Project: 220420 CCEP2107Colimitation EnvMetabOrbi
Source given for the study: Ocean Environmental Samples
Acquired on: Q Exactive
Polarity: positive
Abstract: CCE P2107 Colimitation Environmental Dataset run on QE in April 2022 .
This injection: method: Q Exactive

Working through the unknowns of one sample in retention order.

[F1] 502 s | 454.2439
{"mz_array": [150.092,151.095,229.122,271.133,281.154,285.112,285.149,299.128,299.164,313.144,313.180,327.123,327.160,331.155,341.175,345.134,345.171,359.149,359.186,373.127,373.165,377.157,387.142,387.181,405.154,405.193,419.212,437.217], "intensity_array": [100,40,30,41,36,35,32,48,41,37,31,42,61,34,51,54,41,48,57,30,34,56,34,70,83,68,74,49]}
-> Composition C23H36NO8+; not identified further.

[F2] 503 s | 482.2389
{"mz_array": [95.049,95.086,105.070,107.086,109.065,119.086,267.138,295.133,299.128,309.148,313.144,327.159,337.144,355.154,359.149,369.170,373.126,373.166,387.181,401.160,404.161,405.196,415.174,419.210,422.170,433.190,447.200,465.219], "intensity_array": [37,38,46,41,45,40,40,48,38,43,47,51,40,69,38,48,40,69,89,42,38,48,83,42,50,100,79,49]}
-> Likely formula C24H32O9 ([M+NH4]+, ion C24H36NO9+).

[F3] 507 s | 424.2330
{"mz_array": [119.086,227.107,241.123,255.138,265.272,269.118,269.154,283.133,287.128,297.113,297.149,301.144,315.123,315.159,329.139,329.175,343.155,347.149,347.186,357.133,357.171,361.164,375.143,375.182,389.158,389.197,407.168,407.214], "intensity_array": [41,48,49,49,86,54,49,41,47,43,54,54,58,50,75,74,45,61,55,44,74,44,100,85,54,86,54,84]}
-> Likely formula C22H30O7 ([M+NH4]+, ion C22H34NO7+). Estimated probability 0.97.
Peak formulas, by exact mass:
  389.197 C22H29O6+ (loss of H2O + NH3)
  361.164 C20H25O6+ (loss of C2H9NO)
  357.171 C21H25O5+ (loss of CH9NO2)
  347.186 C20H27O5+ (loss of C2H7NO2)
  347.149 C19H23O6+ (loss of C3H11NO)
  343.155 C20H23O5+ (loss of C2H11NO2)
  329.175 C20H25O4+ (loss of C2H9NO3)
  329.139 C19H21O5+ (loss of C3H13NO2)
  315.159 C19H23O4+
  297.149 C19H21O3+
  227.107 C15H15O2+
  119.086 C9H11+

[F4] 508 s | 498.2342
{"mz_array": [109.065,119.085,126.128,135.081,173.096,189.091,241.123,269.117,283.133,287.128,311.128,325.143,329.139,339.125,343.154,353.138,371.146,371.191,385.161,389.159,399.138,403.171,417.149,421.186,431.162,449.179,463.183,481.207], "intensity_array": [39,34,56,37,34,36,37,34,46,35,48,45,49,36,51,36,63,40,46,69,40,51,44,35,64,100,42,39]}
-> Tentative composition C24H36NO10+. Estimated probability 0.69.
Peak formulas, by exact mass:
  481.207 C24H33O10+ (loss of NH3)
  421.186 C22H29O8+ (loss of C2H7NO2)
  389.159 C21H25O7+
  371.191 C15H31O10+
  287.128 C17H19O4+
  269.117 C17H17O3+
  241.123 C16H17O2+
  189.091 C12H13O2+
  173.096 C12H13O+
  135.081 C9H11O+
  119.085 C9H11+
  109.065 C7H9O+

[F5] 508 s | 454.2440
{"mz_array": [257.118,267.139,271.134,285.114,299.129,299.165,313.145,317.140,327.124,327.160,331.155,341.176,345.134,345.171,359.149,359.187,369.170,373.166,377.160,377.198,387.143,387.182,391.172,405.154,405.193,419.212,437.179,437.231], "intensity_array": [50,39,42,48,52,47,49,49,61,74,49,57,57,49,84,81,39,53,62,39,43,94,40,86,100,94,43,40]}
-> Likely formula C23H32O8 ([M+NH4]+, ion C23H36NO8+).

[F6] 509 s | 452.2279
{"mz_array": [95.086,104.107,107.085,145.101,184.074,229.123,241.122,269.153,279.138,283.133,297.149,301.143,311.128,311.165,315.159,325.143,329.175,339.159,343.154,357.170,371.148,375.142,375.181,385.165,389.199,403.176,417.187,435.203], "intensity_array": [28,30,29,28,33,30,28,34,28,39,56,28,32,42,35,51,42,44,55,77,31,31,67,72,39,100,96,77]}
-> Low-mass fragments fit 145.101 C11H13+, 107.085 C8H11+, 104.107 C5H14NO+, 95.086 C7H11+. Commonly read as 104.107 (choline), though other structures fit. Formula: undetermined. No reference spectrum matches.

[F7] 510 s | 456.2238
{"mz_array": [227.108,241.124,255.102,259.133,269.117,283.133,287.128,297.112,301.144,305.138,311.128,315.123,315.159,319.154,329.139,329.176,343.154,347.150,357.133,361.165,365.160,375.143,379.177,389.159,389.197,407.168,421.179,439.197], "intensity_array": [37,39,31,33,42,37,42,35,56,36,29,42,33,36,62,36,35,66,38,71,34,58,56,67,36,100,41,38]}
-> Likely formula C22H30O9 ([M+NH4]+, ion C22H34NO9+). Estimated probability 0.94.
Peak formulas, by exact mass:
  439.197 C22H31O9+ (loss of NH3)
  389.159 C21H25O7+ (loss of CH9NO2)
  375.143 C20H23O7+ (loss of C2H11NO2)
  365.160 C19H25O7+ (loss of C3H9NO2)
  361.165 C20H25O6+ (loss of C2H9NO3)
  357.133 C20H21O6+ (loss of C2H13NO3)
  347.150 C19H23O6+
  343.154 C20H23O5+
  329.176 C20H25O4+
  329.139 C19H21O5+
  319.154 C18H23O5+
  315.159 C19H23O4+
  311.128 C19H19O4+
  305.138 C17H21O5+
  259.133 C16H19O3+
  227.108 C15H15O2+

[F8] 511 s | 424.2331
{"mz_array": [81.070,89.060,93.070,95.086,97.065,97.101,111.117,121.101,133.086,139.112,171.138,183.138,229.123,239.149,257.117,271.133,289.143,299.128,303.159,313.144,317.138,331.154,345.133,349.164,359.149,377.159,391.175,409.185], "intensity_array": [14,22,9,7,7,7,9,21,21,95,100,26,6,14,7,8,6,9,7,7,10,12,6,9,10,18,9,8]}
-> Likely formula C22H30O7 ([M+NH4]+, ion C22H34NO7+). Estimated probability 0.86.
Peak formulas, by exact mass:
  349.164 C19H25O6+ (loss of C3H9NO)
  331.154 C19H23O5+ (loss of C3H11NO2)
  313.144 C19H21O4+
  303.159 C18H23O4+
  289.143 C17H21O4+
  239.149 C10H23O6+
  229.123 C15H17O2+
  183.138 C11H19O2+
  171.138 C10H19O2+
  139.112 C9H15O+
  133.086 C6H13O3+
  121.101 C9H13+
  111.117 C8H15+
  97.101 C7H13+
  97.065 C6H9O+
  95.086 C7H11+
  93.070 C7H9+
  89.060 C4H9O2+
  81.070 C6H9+

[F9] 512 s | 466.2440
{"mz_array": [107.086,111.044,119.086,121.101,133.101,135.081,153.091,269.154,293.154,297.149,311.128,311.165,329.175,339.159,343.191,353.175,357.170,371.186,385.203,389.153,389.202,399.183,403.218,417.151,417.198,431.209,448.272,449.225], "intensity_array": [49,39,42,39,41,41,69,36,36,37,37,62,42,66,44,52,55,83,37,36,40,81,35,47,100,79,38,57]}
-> Likely formula C24H32O8 ([M+NH4]+, ion C24H36NO8+). Estimated probability 0.91.
Peak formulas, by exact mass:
  371.186 C22H27O5+ (loss of C2H9NO3)
  357.170 C21H25O5+
  353.175 C22H25O4+
  343.191 C21H27O4+
  339.159 C21H23O4+
  329.175 C20H25O4+
  269.154 C18H21O2+
  153.091 C9H13O2+
  135.081 C9H11O+
  133.101 C10H13+
  121.101 C9H13+
  119.086 C9H11+
  111.044 C6H7O2+
  107.086 C8H11+

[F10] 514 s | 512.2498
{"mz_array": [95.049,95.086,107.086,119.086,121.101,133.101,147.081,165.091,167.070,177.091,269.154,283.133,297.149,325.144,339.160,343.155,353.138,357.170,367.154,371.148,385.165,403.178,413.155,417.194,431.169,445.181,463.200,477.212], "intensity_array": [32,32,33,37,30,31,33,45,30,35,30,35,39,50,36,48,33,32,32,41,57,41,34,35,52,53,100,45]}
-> Composition C25H38NO10+; not identified further. Estimated probability 1.00.
Peak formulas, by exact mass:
  477.212 C25H33O9+ (loss of H2O + NH3)
  431.169 C23H27O8+ (loss of C2H11NO2)
  385.165 C22H25O6+
  367.154 C22H23O5+
  269.154 C18H21O2+
  177.091 C11H13O2+
  167.070 C9H11O3+
  165.091 C10H13O2+
  147.081 C10H11O+
  133.101 C10H13+
  121.101 C9H13+
  119.086 C9H11+
  107.086 C8H11+
  95.086 C7H11+
  95.049 C6H7O+

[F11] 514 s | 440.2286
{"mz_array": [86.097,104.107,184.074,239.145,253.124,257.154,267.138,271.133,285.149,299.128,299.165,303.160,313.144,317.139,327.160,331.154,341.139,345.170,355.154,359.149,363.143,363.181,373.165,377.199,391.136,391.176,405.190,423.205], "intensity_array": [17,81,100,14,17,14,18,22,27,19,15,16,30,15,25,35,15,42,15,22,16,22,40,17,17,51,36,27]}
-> Low-mass fragments fit 104.107 C5H14NO+, 86.097 C5H12N+. Commonly read as 104.107 (choline), though other structures fit. Formula: undetermined. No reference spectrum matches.

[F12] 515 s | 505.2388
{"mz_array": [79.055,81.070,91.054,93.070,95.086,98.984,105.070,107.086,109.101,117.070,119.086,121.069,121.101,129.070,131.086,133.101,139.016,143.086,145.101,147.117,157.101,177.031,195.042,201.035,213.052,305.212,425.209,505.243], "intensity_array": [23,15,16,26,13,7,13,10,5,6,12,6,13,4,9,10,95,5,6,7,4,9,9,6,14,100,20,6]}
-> Low-mass fragments fit 147.117 C11H15+, 145.101 C11H13+, 133.101 C10H13+, 131.086 C10H11+, 121.101 C9H13+, 119.086 C9H11+, 117.070 C9H9+, 107.086 C8H11+, 105.070 C8H9+, 95.086 C7H11+, 93.070 C7H9+, 91.054 C7H7+, 81.070 C6H9+, 79.055 C6H7+. Commonly read as 91.054 (benzyl or tropylium), though other structures fit. Formula: undetermined. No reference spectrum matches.

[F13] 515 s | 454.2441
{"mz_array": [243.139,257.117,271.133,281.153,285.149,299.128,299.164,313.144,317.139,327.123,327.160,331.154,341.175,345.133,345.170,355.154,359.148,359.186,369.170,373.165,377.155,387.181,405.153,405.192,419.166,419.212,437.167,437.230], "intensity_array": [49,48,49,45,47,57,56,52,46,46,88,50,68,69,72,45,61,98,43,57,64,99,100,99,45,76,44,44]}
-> Composition C23H36NO8+; not identified further.

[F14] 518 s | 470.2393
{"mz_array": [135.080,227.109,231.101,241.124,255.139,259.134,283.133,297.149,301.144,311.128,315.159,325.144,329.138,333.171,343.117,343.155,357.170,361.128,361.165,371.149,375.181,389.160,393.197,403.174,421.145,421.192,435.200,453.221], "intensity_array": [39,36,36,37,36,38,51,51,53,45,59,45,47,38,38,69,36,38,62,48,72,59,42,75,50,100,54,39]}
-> Likely formula C23H32O9 ([M+NH4]+, ion C23H36NO9+).

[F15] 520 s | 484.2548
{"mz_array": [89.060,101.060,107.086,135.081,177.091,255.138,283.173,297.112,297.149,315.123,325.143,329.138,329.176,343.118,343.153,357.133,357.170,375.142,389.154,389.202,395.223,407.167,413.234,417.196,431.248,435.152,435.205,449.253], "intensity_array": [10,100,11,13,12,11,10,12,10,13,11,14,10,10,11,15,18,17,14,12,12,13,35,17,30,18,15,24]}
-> Composition C24H38NO9+; not identified further. A better scan would help confirm this.
